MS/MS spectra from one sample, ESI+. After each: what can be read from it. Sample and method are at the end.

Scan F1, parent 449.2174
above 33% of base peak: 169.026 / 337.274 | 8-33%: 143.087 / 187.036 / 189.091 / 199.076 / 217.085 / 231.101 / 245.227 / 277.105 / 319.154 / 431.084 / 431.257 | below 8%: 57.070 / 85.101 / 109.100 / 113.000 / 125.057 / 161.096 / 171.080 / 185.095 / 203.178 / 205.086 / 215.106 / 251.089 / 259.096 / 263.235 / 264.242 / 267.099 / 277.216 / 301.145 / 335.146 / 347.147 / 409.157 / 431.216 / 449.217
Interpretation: Ion formula probably C24H33O8+. A better scan would help confirm this. Much of the strong signal is not assigned to this ion. Retention time: 3.3 min.

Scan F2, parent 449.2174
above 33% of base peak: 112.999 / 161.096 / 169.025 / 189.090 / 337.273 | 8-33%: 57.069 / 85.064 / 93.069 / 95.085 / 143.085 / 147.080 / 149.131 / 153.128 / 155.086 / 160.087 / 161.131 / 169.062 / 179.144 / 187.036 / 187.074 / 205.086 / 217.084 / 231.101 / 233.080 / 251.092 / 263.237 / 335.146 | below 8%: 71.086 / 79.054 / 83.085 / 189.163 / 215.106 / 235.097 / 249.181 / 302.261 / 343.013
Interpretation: Ion formula probably C24H33O8+. Retention time: 3.3 min.

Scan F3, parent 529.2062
above 33% of base peak: 83.049 [C5H7O+ from *C(=O)C(C)=CC] / 193.083 [C9H14NaO3+] | 8-33%: 291.123 [C16H19O5+ from *C(C)C(OC(=O)C(C)=CC)c1cc(OC)c2c(c1)OCO2] / 429.152 / 529.205 [C26H34NaO10+ (precursor)] | below 8%: 55.054 [C4H7+ from *C(C)=CC] / 171.102 / 239.089 [C10H16NaO5+]
Interpretation: Likely Neohelmanthicin A, CC=C(C)C(=O)OC(c1cc(OC)c2c(c1)OCO2)C(C)OC(=O)C(C)(O)C(C)OC(=O)C(C)=CC (C26H34O10, [M+Na]+). Class: Benzodioxoles. (p = 0.73). Retention time: 3.3 min.
Candidates for C26H34O10 [M+Na]+, with the chance of each: Neohelmanthicin A, CC=C(C)C(=O)OC(c1cc(OC)c2c(c1)OCO2)C(C)OC(=O)C(C)(O)C(C)OC(=O)C(C)=CC 0.73 | CC=C(C)C(=O)OC(c1cc(OC)c2c(c1)OCO2)C(C)OC(=O)C(C)(OC(=O)C(C)=CC)C(C)O 0.03 | not listed 0.24

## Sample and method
Organism: Thapsia garganica
Preparation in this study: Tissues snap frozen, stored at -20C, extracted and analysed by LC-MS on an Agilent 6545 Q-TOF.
Project: Thapsia Chemical Defense
Accession: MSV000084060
